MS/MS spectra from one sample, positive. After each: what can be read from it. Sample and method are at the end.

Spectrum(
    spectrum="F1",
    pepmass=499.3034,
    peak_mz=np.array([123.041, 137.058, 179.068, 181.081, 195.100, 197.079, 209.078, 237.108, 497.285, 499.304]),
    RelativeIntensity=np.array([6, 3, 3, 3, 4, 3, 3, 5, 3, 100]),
    annotation=["", "", "C8H12NaO3+", "", "C9H16NaO3+", "", "C9H14NaO4+", "", "", "C28H44NaO6+ precursor"]
)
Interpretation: Ion C28H44NaO6+, likely [M+Na]+ of C28H44O6; structure open. Another ion of the same compound would help confirm this. Estimated probability 0.81. Elutes at 383 s.

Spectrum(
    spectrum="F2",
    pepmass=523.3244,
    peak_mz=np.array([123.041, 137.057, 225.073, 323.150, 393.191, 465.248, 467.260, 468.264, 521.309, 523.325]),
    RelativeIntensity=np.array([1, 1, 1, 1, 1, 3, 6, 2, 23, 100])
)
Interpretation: Neutral losses: C4H8 to 467.260. Elutes at 378 s.

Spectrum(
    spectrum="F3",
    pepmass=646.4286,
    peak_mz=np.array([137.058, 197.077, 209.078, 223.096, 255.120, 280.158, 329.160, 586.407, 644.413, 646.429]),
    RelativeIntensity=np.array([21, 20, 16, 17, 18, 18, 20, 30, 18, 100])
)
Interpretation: Neutral losses: C2H4O2 to 586.407. Elutes at 402 s.

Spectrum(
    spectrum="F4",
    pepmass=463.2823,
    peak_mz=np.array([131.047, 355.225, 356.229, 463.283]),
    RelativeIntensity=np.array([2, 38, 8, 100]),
    annotation=["C7H8NaO+", "", "", "C28H40NaO4+ precursor"]
)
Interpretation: Ion C28H40NaO4+, likely [M+Na]+ of C28H40O4; structure open. Estimated probability 0.76. Elutes at 377 s.
Chance of each structure for C28H40O4 [M+Na]+: Jiangxienone, CC(C)C(C)C=CC(C)C1CCC2C(=CC(=O)OC3(C)CCC=CC3=O)C(=O)CCC21C 0.48; none of these 0.52

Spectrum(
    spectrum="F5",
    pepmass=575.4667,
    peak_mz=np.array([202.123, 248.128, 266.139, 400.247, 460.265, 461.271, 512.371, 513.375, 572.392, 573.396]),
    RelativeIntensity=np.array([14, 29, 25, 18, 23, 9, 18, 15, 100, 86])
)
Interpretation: Best ion formula, uncertain: C36H63O5+. A better scan would help confirm this. Some main peaks are unassigned, so the spectrum may be mixed. Elutes at 408 s.

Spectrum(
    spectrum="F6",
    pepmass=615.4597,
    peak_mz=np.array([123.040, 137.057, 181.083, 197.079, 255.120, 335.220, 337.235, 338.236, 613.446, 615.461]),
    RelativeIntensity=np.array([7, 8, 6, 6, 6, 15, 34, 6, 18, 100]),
    annotation=["", "C6H10NaO2+", "C8H14NaO3+", "C8H14NaO4+", "C11H20NaO5+", "C20H31O4+", "C18H34NaO4+", "", "", "C36H64NaO6+ precursor"]
)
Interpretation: Best ion formula, uncertain: C36H64NaO6+. A better scan would help confirm this. Estimated probability 0.76. Elutes at 393 s.

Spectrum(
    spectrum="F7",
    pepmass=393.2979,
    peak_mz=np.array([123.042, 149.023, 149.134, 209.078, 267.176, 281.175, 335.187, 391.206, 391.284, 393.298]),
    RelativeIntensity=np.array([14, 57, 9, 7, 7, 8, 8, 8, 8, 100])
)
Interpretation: Best ion formula, uncertain: C22H42NaO4+. Elutes at 407 s.

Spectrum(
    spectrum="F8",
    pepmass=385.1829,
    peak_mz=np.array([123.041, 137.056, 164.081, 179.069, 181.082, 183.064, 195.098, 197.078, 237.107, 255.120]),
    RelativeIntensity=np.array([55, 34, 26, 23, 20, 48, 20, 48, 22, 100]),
    annotation=["", "C6H10NaO2+", "", "", "", "C9H11O4+", "", "C8H14NaO4+ (loss of C9H16O4)", "", "C11H20NaO5+ (loss of C6H10O3)"]
)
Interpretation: Best ion formula, uncertain: C17H30NaO8+. Estimated probability 0.60. Elutes at 402 s.

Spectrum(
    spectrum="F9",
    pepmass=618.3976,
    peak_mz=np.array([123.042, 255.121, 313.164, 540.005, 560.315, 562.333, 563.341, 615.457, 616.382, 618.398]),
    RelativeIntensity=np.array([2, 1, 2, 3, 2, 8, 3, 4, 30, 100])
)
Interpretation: Neutral losses: C4H8 to 562.333. Formula candidates: C33H57NNaO8+, score 0.12. Elutes at 385 s.

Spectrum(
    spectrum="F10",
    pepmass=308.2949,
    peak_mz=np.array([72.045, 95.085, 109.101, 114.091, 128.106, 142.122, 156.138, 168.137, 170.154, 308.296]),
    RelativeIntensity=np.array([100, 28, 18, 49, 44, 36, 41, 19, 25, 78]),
    annotation=["C3H6NO+", "C7H11+", "C8H13+ (loss of C12H25NO)", "C6H12NO+ (loss of C14H26)", "C7H14NO+ (loss of C13H24)", "C8H16NO+ (loss of C12H22)", "C9H18NO+ (loss of C11H20)", "C10H18NO+ (loss of C10H20)", "C10H20NO+ (loss of C10H18)", "C20H38NO+ precursor"]
)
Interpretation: Tentatively the lipid FA 18:2 amide of dimethylamine (C20H37NO, [M+H]+). Estimated probability 0.59. Elutes at 372 s.

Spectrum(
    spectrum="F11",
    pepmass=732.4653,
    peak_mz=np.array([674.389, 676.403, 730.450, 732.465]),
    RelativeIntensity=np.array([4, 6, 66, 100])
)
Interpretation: Formula candidates: C39H67NNaO10+, score 0.45. Elutes at 400 s.

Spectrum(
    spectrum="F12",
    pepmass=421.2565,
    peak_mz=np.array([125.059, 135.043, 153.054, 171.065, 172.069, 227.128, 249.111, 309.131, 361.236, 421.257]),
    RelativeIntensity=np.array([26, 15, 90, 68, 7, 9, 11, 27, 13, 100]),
    annotation=["C7H9O2+", "C8H7O2+", "C8H9O3+", "C8H11O4+", "", "C12H19O4+ (loss of C10H19NaO2)", "", "C14H22NaO6+ (loss of C8H16)", "C22H33O4+ (loss of H5NaO2)", "C22H38NaO6+ precursor"]
)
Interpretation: Ion C22H38NaO6+, likely [M+Na]+ of C22H38O6; structure open. Estimated probability 0.74. Elutes at 366 s.

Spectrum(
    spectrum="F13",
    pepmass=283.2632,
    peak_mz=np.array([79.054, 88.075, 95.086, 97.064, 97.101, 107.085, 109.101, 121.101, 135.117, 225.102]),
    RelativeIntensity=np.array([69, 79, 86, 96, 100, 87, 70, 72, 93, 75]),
    annotation=["C6H7+", "", "C7H11+ (loss of C11H24O2)", "C6H9O+ (loss of C12H26O)", "C7H13+ (loss of C11H22O2)", "C8H11+ (loss of C10H24O2)", "C8H13+ (loss of C10H22O2)", "C9H13+ (loss of C9H22O2)", "C10H15+ (loss of C8H20O2)", ""]
)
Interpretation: Ion C18H35O2+, likely [M+H]+ of C18H34O2; structure open. Estimated probability 0.72. Elutes at 381 s.

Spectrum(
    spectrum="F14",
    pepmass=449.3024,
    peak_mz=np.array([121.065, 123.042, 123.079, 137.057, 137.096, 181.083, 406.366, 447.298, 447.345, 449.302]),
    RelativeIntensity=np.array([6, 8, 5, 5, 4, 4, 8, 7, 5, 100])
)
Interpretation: Ion formula C28H42NaO3+; adduct and structure open. Another ion of the same compound would help confirm this. Elutes at 372 s.

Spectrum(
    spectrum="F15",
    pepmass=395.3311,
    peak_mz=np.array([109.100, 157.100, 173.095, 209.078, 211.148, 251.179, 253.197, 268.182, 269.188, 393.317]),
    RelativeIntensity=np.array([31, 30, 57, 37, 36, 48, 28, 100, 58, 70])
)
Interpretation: Best ion formula, uncertain: C28H43O+. Elutes at 396 s.

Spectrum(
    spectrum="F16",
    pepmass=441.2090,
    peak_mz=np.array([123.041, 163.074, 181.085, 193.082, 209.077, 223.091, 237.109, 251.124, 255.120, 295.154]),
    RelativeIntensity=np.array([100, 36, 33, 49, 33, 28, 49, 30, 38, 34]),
    annotation=["", "", "", "", "C9H14NaO4+", "", "C11H18NaO4+", "", "C11H20NaO5+ (loss of C9H14O4)", "C16H23O5+ (loss of C4H11NaO4)"]
)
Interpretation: Ion C20H34NaO9+, likely [M+Na]+ of C20H34O9; structure open. A better scan would help confirm this. Estimated probability 0.81. Elutes at 389 s.

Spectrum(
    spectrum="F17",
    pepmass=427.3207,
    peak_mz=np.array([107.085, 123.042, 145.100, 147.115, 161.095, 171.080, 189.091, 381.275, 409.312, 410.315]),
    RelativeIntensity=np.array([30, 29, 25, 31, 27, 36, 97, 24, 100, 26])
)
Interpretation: Best ion formula, uncertain: C28H43O3+. Another ion of the same compound would help confirm this. Elutes at 371 s.

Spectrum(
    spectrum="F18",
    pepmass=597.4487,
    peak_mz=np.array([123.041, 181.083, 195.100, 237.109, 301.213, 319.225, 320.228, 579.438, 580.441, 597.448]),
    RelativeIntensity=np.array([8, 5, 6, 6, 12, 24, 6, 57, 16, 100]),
    annotation=["", "C8H14NaO3+", "C9H16NaO3+", "C11H18NaO4+", "C18H30NaO2+", "C20H31O3+", "", "C36H60NaO4+ (loss of H2O)", "", "C36H62NaO5+ precursor"]
)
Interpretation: Best ion formula, uncertain: C36H62NaO5+. Another ion of the same compound would help confirm this. Estimated probability 0.77. Elutes at 408 s.

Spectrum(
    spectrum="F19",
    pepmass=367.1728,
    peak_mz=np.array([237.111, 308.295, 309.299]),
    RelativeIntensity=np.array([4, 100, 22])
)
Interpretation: Best ion formula, uncertain: C17H28NaO7+. A better scan would help confirm this. Some main peaks are unassigned, so the spectrum may be mixed. Elutes at 370 s.

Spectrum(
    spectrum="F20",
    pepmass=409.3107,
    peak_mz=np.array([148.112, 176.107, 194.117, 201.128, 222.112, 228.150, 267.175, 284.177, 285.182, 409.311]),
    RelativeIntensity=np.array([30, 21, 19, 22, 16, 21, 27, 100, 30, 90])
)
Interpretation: Best ion formula, uncertain: C28H41O2+. A better scan would help confirm this. Elutes at 375 s.

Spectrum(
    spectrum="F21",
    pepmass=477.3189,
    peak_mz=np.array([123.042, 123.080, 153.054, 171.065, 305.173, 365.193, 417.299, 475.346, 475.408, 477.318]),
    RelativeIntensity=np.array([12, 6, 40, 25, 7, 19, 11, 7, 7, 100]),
    annotation=["", "C8H11O+", "C8H9O3+", "C8H11O4+", "", "C18H30NaO6+ (loss of C8H16)", "C26H41O4+ (loss of H5NaO2)", "", "", "C26H46NaO6+ precursor"]
)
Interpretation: Ion C26H46NaO6+, likely [M+Na]+ of C26H46O6; structure open. Estimated probability 0.84. Elutes at 402 s.
Chance of each structure for C26H46O6 [M+Na]+: CCCCC(CC)COC(=O)C1CCC(OC(C)=O)CC1C(=O)OCC(CC)CCCC (in silico) 0.06; CCCCC(CC)COC(=O)C1CC(OC(C)=O)CC(C(=O)OCC(CC)CCCC)C1 (in silico) 0.04; none of these 0.90

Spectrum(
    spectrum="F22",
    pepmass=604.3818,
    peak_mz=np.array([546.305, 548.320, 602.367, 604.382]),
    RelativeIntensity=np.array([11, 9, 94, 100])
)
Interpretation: Formula candidates: C32H55NNaO8+, score 0.44. Elutes at 379 s.

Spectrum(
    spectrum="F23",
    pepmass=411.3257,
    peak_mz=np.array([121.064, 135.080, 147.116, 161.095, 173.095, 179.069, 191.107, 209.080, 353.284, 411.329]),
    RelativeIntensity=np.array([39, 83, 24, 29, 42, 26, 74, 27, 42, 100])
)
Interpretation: Small ions: 147.116 C11H15+, 135.080 C9H11O+. Elutes at 391 s.

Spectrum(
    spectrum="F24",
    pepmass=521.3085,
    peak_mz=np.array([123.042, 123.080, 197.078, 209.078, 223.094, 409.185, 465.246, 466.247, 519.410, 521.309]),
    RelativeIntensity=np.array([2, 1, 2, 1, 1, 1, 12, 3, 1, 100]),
    annotation=["", "C8H11O+", "C8H14NaO4+", "C9H14NaO4+", "C10H16NaO4+", "", "C23H38NaO8+ (loss of C4H8)", "", "", "C27H46NaO8+ precursor"]
)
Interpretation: Ion C27H46NaO8+, likely [M+Na]+ of C27H46O8; structure open. A better scan would help confirm this. Estimated probability 0.79. Elutes at 379 s.

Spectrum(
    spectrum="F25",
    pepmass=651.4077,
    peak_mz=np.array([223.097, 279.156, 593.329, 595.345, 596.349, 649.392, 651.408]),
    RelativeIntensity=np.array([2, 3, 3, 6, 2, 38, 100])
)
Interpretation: Neutral losses: C4H8 to 595.345. Elutes at 400 s.

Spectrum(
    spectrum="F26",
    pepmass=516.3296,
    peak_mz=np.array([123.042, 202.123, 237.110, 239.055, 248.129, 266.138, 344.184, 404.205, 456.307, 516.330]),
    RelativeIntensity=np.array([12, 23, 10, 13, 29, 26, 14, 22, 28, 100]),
    annotation=["", "C13H16NO+", "C11H18NaO4+", "C11H11O6+", "C14H18NO3+", "C14H20NO4+", "C18H27NNaO4+ (loss of C10H20O2)", "C20H31NNaO6+ (loss of C8H16)", "C26H43NNaO4+ (loss of C2H4O2)", "C28H47NNaO6+ precursor"]
)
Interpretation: Ion C28H47NNaO6+, likely [M+Na]+ of C28H47NO6; structure open. Estimated probability 0.89. Elutes at 376 s.

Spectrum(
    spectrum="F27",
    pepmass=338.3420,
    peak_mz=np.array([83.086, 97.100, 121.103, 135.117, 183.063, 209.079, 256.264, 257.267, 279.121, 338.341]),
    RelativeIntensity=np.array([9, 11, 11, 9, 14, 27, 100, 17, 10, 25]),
    annotation=["C6H11+", "", "", "C10H15+", "", "", "C16H34NO+ (loss of C6H10)", "", "", "C22H44NO+ precursor"]
)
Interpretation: Ion C22H44NO+, likely [M+H]+ of C22H43NO; structure open. A better scan would help confirm this. Estimated probability 0.76. Elutes at 404 s.

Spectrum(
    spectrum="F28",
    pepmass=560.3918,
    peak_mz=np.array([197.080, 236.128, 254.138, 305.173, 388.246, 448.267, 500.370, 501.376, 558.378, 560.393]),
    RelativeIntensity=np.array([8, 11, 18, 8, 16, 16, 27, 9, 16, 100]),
    annotation=["C10H13O4+", "C13H18NO3+", "C13H20NO4+", "C16H26NaO4+", "C21H35NNaO4+ (loss of C10H20O2)", "C23H39NNaO6+ (loss of C8H16)", "C29H51NNaO4+ (loss of C2H4O2)", "", "", "C31H55NNaO6+ precursor"]
)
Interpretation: Ion C31H55NNaO6+, likely [M+Na]+ of C31H55NO6; structure open. Estimated probability 0.83. Elutes at 402 s.

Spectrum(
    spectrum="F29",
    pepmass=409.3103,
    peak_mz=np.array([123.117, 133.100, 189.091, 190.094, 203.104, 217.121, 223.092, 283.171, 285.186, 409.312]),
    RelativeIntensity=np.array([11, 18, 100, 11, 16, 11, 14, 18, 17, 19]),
    annotation=["C9H15+", "C10H13+", "C12H13O2+", "", "", "C14H17O2+ (loss of C14H24)", "", "", "", "C28H41O2+ precursor"]
)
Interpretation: Ion formula C28H41O2+; adduct and structure open. A better scan would help confirm this. Estimated probability 0.97. Elutes at 400 s.
Chance of each structure for C28H40O2 [M+H]+: CC(C)C(C)C=CC(C)C1CCC2=C3C=CC4=CC(=O)CCC4(C)C3(O)CCC21C 0.09; CC(C)C(C)C=CC(C)C1CC(O)C2C3=C(CCC12C)C1(C)CCC=CC1=CC3=O (in silico) 0.04; none of these 0.87

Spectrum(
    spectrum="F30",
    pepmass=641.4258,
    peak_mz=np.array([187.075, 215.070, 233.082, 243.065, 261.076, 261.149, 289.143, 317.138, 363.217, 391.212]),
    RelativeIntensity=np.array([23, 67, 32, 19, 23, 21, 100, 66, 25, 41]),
    annotation=["C12H11O2+", "C13H11O3+", "C13H13O4+", "C14H11O4+", "C14H13O5+", "C16H21O3+", "C17H21O4+", "C18H21O5+", "C21H31O5+", ""]
)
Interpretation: Ion C35H61O10+, likely [M+H]+ of C35H60O10; structure open. Another ion of the same compound would help confirm this. Estimated probability 0.71. Elutes at 408 s.

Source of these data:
Listed for the study as a whole: Acremonium antarcticum, Acremonium blochii, Acremonium furcatum, Acremonium persicinum
MS platform: impact HD
Preparation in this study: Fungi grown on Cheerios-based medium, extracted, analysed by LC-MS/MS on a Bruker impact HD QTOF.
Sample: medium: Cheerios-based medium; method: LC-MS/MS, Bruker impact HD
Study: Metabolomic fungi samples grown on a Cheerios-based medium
Keywords: Metabolomic, fungi, Microbes, Cheerios
